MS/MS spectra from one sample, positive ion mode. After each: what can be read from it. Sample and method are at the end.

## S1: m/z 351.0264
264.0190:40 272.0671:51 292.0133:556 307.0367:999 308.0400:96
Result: Best ion formula, uncertain: C16H12ClO7+. Observed at 4.2 min.
Peak formulas, by exact mass: 307.0367: C15H12ClO5+ (CO2 lost); 292.0133: C14H9ClO5+•

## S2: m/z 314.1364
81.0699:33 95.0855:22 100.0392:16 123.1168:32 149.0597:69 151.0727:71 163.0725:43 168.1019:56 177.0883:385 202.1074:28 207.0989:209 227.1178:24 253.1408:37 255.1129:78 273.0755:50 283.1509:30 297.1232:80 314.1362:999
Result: Best ion formula, uncertain: C16H21NNaO4+. This scan alone may not settle the call. Observed at 4.2 min.
Peak formulas, by exact mass: 314.1362: C16H21NNaO4+ (precursor); 207.0989: C10H16NaO3+; 202.1074: C9H16NO4+; 177.0883: C9H14NaO2+; 168.1019: C9H14NO2+; 163.0725: C8H12NaO2+; 151.0727: C7H12NaO2+; 149.0597: C9H9O2+; 123.1168: C9H15+; 100.0392: C4H6NO2+; 95.0855: C7H11+; 81.0699: C6H9+

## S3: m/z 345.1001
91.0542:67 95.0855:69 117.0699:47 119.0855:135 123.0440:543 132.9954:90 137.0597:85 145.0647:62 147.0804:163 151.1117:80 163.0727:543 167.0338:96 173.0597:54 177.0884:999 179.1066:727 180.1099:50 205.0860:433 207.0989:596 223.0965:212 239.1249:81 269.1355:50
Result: C15H21O7S+; most likely C15H20O7S as [M+H]+. No structure assigned. Observed at 4.2 min.
Peak formulas, by exact mass: 223.0965: C12H15O4+; 205.0860: C12H13O3+; 179.1066: C11H15O2+; 173.0597: C11H9O2+; 167.0338: C8H7O4+; 151.1117: C10H15O+; 147.0804: C10H11O+; 145.0647: C10H9O+; 137.0597: C8H9O2+; 132.9954: C4H5O3S+; 123.0440: C7H7O2+; 119.0855: C9H11+; 117.0699: C9H9+; 95.0855: C7H11+; 91.0542: C7H7+

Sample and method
Organism: Alternaria
Acquired on: Q Exactive
Preparation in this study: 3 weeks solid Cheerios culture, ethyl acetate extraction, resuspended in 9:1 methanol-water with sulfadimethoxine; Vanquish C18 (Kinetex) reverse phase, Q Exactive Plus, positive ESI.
This injection: material: fungal culture extract; method: C18 reverse phase, positive ESI, Q Exactive; time: 3 weeks; extract: ethyl acetate
Study: Chemical and Genetic Fungal Diversity
